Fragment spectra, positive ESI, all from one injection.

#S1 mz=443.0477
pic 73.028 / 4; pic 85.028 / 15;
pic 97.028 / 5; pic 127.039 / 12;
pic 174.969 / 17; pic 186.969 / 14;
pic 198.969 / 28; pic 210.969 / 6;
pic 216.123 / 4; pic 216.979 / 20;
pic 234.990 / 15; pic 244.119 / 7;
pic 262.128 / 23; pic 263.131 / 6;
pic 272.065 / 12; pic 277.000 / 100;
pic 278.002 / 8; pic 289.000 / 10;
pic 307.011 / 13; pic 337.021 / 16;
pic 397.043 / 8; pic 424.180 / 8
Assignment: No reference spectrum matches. No formula scored well. Low-mass fragments fit 127.039 C6H7O3+, 97.028 C5H5O2+, 85.028 C4H5O2+. Retention 23 s.

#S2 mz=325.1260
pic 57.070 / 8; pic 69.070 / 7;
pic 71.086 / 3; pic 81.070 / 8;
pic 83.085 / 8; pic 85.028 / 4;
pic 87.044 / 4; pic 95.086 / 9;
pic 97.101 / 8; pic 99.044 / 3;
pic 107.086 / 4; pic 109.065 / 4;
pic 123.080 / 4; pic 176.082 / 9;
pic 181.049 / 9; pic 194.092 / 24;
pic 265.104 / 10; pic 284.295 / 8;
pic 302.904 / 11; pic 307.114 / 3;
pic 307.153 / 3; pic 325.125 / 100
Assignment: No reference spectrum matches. No formula scored well. Neutral losses: C2H4O2 to 265.104. Low-mass fragments fit 123.080 C8H11O+, 109.065 C7H9O+, 107.086 C8H11+, 99.044 C5H7O2+, 97.101 C7H13+, 95.086 C7H11+, 87.044 C4H7O2+, 85.028 C4H5O2+, 83.085 C6H11+, 81.070 C6H9+, 71.086 C5H11+, 69.070 C5H9+, 57.070 C4H9+. Retention 43 s.

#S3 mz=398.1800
pic 57.070 / 11 [C4H9+]; pic 71.085 / 5 [C5H11+];
pic 81.070 / 3; pic 107.085 / 3;
pic 167.070 / 100 [C9H11O3+]; pic 199.072 / 9;
pic 299.160 / 5; pic 313.104 / 3;
pic 345.134 / 14 [C19H21O6+ loss of 2 H2O + NH3]
Assignment: C19H28NO8+; most likely C19H24O8 as [M+NH4]+. No structure assigned. Confidence 0.86. Retention 44 s.
Ranked candidates for C19H24O8 [M+NH4]+: 1,2-bis(4-hydroxy-3,5-dimethoxyphenyl)propane-1,3-diol, COc1cc(C(O)C(CO)c2cc(OC)c(O)c(OC)c2)cc(OC)c1O (15%); COc1cc(CO)ccc1OC(CO)C(O)c1cc(OC)c(O)c(OC)c1 (4%); other (81%)

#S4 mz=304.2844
pic 102.091 / 3 [C5H12NO+]; pic 113.060 / 74 [C6H9O2+ loss of C11H29NO];
pic 114.063 / 4; pic 118.086 / 13 [C5H12NO2+ loss of C12H26O];
pic 137.060 / 3; pic 138.063 / 2;
pic 146.117 / 18 [C7H16NO2+ loss of C10H22O]; pic 286.180 / 2;
pic 304.284 / 100 [C17H38NO3+ precursor]
Assignment: Best ion formula, uncertain: C17H38NO3+. Confidence 0.80. Retention 291 s.
Ranked candidates for C17H37NO3 [M+H]+: 2-[3-decoxypropyl(2-hydroxyethyl)amino]ethanol, CCCCCCCCCCOCCCN(CCO)CCO (11%); other (89%)

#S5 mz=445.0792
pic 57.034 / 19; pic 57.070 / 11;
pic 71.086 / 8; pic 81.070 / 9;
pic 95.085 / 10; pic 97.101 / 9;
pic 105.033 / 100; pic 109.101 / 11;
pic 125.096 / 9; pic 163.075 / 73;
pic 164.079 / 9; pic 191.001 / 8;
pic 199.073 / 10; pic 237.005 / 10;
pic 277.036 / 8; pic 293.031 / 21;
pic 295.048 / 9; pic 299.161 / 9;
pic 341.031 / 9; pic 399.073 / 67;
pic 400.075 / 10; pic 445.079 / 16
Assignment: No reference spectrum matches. Formula candidates: C21H18ClN2O7+ 0.38. Neutral losses: CH2O2 to 399.073. Low-mass fragments fit 125.096 C8H13O+, 109.101 C8H13+, 97.101 C7H13+, 95.085 C7H11+, 81.070 C6H9+, 71.086 C5H11+, 57.070 C4H9+, 57.034 C3H5O+. Retention 406 s.

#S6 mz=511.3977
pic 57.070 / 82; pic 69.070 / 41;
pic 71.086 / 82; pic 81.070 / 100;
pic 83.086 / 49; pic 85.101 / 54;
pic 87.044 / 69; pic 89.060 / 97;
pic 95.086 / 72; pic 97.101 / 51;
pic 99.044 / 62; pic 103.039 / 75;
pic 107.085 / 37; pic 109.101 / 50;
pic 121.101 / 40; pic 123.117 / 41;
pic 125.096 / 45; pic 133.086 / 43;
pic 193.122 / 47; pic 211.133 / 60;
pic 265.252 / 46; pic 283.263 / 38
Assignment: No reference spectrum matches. Formula candidates: C30H55O6+ 0.53. If right, neutral C30H54O6, [M+H]+. Under C30H55O6+: peaks explained: 283.263 C18H35O2+, 265.252 C18H33O+, 211.133 C12H19O3+, 193.122 C12H17O2+, 125.096 C8H13O+, 123.117 C9H15+, 109.101 C8H13+, 107.085 C8H11+, 103.039 C4H7O3+, 99.044 C5H7O2+, 97.101 C7H13+, 95.086 C7H11+, 87.044 C4H7O2+, 85.101 C6H13+, 83.086 C6H11+, 81.070 C6H9+, 71.086 C5H11+, 69.070 C5H9+, 57.070 C4H9+. Retention 483 s.

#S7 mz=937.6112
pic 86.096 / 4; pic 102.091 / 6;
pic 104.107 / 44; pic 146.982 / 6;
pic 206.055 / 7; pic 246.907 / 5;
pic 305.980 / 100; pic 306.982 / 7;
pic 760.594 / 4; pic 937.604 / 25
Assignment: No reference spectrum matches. No formula scored well. Low-mass fragments fit 104.107 C5H14NO+, 102.091 C5H12NO+. Possible markers: 104.107 (choline). Retention 585 s.

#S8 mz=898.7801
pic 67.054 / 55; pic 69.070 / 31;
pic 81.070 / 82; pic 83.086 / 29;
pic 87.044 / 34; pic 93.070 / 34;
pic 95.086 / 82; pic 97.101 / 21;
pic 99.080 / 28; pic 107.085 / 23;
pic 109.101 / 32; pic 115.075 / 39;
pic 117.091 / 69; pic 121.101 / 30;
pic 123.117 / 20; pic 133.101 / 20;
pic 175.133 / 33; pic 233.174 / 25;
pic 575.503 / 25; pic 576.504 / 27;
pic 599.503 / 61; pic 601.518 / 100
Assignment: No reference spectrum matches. No formula scored well. Low-mass fragments fit 133.101 C10H13+, 123.117 C9H15+, 117.091 C6H13O2+, 115.075 C6H11O2+, 109.101 C8H13+, 107.085 C8H11+, 99.080 C6H11O+, 97.101 C7H13+, 95.086 C7H11+, 93.070 C7H9+, 87.044 C4H7O2+, 83.086 C6H11+, 81.070 C6H9+, 69.070 C5H9+, 67.054 C5H7+. Retention 620 s.

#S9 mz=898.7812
pic 67.054 / 46 [C5H7+]; pic 69.070 / 30 [C5H9+];
pic 71.086 / 22 [C5H11+]; pic 79.054 / 17 [C6H7+];
pic 81.070 / 71 [C6H9+]; pic 83.085 / 28 [C6H11+];
pic 93.070 / 27 [C7H9+]; pic 95.086 / 59 [C7H11+];
pic 97.101 / 17 [C7H13+]; pic 107.086 / 14 [C8H11+];
pic 109.101 / 41 [C8H13+]; pic 121.101 / 26;
pic 123.117 / 18 [C9H15+]; pic 135.117 / 17 [C10H15+];
pic 575.500 / 20; pic 576.504 / 15;
pic 599.503 / 58 [C39H67O4+]; pic 600.506 / 18;
pic 601.519 / 100 [C39H69O4+]; pic 602.520 / 17;
pic 625.516 / 16; pic 898.771 / 18
Assignment: Best ion formula, uncertain: C57H104NO6+. Retention 644 s.

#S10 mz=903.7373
pic 67.054 / 8 [C5H7+]; pic 69.070 / 5 [C5H9+];
pic 79.055 / 3 [C6H7+]; pic 81.070 / 11 [C6H9+];
pic 83.085 / 5 [C6H11+]; pic 93.070 / 4 [C7H9+];
pic 95.085 / 10 [C7H11+]; pic 97.101 / 4 [C7H13+];
pic 107.086 / 3 [C8H11+]; pic 109.101 / 6 [C8H13+];
pic 117.091 / 2 [C6H13O2+]; pic 121.101 / 5;
pic 123.117 / 3 [C9H15+]; pic 135.117 / 2 [C10H15+];
pic 149.132 / 2 [C11H17+]; pic 599.502 / 4;
pic 601.519 / 7 [C39H69O4+]; pic 603.534 / 5 [C39H71O4+];
pic 604.536 / 3; pic 621.483 / 6 [C39H66NaO4+];
pic 623.503 / 7 [C41H67O4+]; pic 903.740 / 100 [C57H100NaO6+ precursor]
Assignment: C57H100NaO6+; most likely C57H100O6 as [M+Na]+. No structure assigned. Class: Glycerolipids. Confidence 0.90. Retention 714 s.

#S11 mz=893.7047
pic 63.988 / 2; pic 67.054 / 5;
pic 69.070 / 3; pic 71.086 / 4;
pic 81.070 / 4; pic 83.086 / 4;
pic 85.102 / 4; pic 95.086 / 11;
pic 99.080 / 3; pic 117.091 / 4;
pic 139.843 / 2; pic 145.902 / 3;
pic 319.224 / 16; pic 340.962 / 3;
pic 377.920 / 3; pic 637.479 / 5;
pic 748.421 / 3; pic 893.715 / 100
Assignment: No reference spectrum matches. No formula scored well. Low-mass fragments fit 117.091 C6H13O2+, 99.080 C6H11O+, 95.086 C7H11+, 85.102 C6H13+, 83.086 C6H11+, 81.070 C6H9+, 71.086 C5H11+, 69.070 C5H9+, 67.054 C5H7+. Retention 715 s.

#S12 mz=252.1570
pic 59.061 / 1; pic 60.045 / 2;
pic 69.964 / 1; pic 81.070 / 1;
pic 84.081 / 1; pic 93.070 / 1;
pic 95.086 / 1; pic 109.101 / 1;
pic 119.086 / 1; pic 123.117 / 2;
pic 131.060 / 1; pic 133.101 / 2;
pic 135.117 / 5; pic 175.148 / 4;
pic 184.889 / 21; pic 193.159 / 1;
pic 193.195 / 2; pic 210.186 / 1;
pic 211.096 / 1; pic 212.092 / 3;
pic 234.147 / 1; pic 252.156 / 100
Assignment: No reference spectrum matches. No formula scored well. Low-mass fragments fit 123.117 C9H15+, 109.101 C8H13+, 95.086 C7H11+, 84.081 C5H10N+, 81.070 C6H9+, 60.045 C2H6NO+, 59.061 C2H7N2+. Retention 724 s.

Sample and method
Source given for the study: built environment
MS platform: Q Exactive
Study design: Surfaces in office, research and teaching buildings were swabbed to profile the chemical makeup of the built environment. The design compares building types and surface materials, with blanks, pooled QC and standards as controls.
Surface location: water_fountain
Extract: 50% ethanol
Setting: office building
Material: metal surface swab
Method: C18 positive ESI Q Exactive Plus
Data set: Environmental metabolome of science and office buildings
Tags: built environment
